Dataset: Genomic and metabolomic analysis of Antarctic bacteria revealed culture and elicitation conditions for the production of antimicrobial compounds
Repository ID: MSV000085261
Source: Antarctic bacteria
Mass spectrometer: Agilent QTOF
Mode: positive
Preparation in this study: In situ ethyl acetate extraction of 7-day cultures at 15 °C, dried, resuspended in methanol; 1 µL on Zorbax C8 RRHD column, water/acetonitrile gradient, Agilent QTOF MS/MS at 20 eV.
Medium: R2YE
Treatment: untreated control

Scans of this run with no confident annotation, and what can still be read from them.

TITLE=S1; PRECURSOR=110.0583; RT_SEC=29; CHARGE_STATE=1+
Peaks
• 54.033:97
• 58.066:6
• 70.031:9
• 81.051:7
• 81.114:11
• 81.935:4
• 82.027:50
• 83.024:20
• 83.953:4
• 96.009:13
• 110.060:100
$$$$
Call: Mass differences fit C2H4 to 82.027. Fragments with one fitting formula: 58.066 C3H8N+, 54.033 C3H4N+. No formula scored well. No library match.

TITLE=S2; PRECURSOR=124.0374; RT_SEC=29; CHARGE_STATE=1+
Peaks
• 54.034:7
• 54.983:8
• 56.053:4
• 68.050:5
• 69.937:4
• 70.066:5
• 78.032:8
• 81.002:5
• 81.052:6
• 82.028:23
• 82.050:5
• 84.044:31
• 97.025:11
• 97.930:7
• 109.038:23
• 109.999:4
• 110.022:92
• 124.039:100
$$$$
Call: Mass differences fit C2H2O to 82.028. Fragments with one fitting formula: 84.044 C4H6NO+, 68.050 C4H6N+, 54.034 C3H4N+. Commonly read as 84.044 (glutamate or glutamine fragment), though other structures fit. No formula scored well. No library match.

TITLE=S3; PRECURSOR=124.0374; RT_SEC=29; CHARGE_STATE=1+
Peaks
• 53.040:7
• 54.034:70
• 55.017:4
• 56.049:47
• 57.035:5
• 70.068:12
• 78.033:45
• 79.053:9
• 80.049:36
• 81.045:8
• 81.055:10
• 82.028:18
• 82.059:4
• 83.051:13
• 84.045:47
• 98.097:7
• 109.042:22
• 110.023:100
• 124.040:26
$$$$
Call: Mass differences fit C2H2O to 82.028. Fragments with one fitting formula: 84.045 C4H6NO+, 80.049 C5H6N+, 57.035 C3H5O+, 56.049 C3H6N+, 54.034 C3H4N+, 53.040 C4H5+. Commonly read as 84.045 (glutamate or glutamine fragment), though other structures fit. No formula scored well. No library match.

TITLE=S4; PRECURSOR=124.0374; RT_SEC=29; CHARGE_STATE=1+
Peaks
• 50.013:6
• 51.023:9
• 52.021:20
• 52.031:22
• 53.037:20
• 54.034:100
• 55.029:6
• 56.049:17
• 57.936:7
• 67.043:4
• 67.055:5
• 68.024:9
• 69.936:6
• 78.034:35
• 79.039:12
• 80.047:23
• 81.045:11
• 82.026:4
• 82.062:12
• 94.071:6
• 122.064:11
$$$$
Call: Mass differences fit CO2 to 80.047. Fragments with one fitting formula: 56.049 C3H6N+, 55.029 C2H3N2+, 54.034 C3H4N+. No formula scored well. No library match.

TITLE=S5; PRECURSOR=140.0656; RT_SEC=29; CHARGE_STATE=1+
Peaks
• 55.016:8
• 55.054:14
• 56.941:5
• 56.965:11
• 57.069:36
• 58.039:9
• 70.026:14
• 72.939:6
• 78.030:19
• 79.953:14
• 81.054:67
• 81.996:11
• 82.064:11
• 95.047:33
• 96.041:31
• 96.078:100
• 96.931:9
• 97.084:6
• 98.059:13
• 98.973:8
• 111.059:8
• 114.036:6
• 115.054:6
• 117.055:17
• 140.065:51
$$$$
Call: Fragments with one fitting formula: 57.069 C4H9+. No formula scored well. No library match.

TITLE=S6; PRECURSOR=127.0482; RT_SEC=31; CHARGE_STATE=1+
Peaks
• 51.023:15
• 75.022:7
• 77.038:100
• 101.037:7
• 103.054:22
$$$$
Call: Likely formula C5H6N2O2 ([M+H]+, ion C5H7N2O2+). Much of the strong signal is not assigned to this ion.

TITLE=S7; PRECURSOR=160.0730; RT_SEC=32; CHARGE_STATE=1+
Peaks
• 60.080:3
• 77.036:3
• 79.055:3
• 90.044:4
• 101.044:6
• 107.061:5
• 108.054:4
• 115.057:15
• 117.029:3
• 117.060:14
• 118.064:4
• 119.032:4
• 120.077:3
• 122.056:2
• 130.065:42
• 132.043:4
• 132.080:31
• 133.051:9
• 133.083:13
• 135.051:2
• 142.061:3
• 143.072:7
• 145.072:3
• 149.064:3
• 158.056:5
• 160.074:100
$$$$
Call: Ion formula probably C8H11NNaO+. A better scan would help confirm this.

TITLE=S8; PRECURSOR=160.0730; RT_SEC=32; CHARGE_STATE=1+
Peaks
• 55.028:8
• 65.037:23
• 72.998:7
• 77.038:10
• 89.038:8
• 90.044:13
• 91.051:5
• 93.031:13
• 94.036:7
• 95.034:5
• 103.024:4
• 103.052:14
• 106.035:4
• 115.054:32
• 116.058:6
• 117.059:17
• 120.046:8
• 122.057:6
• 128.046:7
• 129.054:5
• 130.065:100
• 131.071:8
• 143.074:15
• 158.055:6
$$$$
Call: Composition C8H11NNaO+; not identified further. This ion alone may not settle the call.
